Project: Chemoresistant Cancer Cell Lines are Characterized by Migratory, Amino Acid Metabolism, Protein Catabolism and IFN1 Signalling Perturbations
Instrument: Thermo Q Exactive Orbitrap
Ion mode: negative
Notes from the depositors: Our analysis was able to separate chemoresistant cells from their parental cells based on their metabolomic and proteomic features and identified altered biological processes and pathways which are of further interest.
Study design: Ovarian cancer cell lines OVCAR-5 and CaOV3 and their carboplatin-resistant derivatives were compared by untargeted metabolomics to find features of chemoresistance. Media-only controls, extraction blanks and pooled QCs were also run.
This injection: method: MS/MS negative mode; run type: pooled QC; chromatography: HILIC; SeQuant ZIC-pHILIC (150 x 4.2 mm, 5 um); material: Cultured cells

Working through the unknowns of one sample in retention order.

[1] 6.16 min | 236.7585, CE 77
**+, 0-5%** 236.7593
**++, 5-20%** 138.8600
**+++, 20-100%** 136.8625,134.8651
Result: Likely inorganic or metal-containing ion.

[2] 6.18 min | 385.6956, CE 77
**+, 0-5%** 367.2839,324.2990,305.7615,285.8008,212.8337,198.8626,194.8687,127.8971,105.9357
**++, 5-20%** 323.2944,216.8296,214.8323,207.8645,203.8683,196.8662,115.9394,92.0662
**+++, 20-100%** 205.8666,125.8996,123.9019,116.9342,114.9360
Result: Likely inorganic or metal-containing ion.

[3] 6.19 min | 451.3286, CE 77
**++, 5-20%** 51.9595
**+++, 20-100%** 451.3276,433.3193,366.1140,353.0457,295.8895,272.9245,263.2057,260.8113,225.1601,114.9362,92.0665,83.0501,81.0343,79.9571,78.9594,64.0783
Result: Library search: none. No confident formula.

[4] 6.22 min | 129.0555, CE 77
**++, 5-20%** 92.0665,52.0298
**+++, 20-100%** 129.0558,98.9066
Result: Composition C6H9O3-; not identified further. Much of the strong signal is not assigned to this ion.

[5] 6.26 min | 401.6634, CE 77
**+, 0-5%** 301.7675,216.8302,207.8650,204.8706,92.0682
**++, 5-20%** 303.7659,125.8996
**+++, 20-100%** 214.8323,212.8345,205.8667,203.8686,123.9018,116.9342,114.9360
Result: Likely inorganic or metal-containing ion.

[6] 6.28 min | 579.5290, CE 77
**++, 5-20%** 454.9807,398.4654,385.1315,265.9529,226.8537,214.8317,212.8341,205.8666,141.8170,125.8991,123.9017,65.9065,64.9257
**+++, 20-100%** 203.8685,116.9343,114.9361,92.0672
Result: Likely inorganic or metal-containing ion.

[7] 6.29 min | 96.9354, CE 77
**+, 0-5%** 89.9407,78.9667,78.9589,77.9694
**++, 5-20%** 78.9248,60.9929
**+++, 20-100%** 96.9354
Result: Likely inorganic or metal-containing ion. The spectrum may be mixed.

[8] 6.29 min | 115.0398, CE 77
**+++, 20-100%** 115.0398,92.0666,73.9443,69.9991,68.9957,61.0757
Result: Best ion formula, uncertain: C5H7O3-. The spectrum may be mixed.

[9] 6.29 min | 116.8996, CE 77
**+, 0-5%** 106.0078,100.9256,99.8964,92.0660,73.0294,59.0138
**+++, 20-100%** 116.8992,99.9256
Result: Likely inorganic or metal-containing ion.

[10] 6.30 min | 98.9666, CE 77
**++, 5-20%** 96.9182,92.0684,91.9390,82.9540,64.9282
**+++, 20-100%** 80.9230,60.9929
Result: Likely inorganic or metal-containing ion. The spectrum may be mixed.

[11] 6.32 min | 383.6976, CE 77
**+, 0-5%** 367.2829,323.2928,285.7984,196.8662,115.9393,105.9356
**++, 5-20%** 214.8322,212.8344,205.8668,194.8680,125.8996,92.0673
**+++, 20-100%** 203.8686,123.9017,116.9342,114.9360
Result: Likely inorganic or metal-containing ion.

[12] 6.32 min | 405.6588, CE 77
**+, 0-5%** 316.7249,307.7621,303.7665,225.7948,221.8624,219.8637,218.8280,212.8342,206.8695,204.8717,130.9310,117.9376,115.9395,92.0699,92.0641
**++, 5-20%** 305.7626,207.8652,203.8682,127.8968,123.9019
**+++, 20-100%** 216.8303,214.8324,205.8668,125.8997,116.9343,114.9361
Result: Likely inorganic or metal-containing ion.

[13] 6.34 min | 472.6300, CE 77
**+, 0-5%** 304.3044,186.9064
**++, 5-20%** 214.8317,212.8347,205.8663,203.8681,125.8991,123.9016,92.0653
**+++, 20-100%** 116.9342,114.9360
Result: Likely inorganic or metal-containing ion.

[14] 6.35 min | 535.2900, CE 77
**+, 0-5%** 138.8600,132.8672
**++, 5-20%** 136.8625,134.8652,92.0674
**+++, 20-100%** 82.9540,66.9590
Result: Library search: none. Ranked ion formulas (unconfirmed): C24H44ClN4O7- 0.13.

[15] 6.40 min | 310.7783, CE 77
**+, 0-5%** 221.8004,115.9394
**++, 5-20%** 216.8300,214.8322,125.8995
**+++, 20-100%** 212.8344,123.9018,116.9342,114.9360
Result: Likely inorganic or metal-containing ion. The spectrum may be mixed.

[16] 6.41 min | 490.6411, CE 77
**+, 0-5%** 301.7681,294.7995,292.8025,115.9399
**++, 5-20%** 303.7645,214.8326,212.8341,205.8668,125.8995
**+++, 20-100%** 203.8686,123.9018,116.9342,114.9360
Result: Likely inorganic or metal-containing ion. The spectrum may be mixed.

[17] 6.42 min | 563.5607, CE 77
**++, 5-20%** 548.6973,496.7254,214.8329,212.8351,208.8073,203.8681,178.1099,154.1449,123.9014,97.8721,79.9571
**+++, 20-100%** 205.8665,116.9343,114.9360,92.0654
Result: Likely inorganic or metal-containing ion.

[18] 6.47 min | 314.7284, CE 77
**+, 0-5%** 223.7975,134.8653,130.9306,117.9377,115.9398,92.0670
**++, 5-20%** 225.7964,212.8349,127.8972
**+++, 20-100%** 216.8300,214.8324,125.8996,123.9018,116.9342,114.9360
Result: Likely inorganic or metal-containing ion.

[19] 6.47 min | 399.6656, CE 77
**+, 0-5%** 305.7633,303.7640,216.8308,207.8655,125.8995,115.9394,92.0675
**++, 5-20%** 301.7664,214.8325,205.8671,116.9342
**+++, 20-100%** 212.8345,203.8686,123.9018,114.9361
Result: Likely inorganic or metal-containing ion.
